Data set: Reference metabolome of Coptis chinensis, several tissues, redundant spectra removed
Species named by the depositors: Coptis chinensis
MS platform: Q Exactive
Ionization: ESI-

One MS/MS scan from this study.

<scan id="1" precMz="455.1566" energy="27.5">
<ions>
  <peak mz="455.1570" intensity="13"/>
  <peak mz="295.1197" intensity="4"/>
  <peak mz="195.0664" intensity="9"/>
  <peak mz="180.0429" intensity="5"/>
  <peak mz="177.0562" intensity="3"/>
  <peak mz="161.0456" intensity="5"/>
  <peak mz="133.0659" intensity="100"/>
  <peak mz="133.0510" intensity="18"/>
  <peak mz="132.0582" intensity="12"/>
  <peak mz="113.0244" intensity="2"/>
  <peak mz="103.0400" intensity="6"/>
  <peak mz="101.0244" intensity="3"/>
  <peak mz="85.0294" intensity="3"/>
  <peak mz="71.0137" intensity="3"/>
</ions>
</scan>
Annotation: C21H27O11-; most likely C21H28O11 as [M-H]-. No structure assigned. Estimated probability 0.72.
Peak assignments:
455.1570 = precursor
295.1197 = C15H19O6-
195.0664 = C10H11O4-
161.0456 = C6H9O5-
133.0659 = C9H9O-
133.0510 = C5H9O4-
132.0582 = C9H8O-•
103.0400 = C4H7O3-
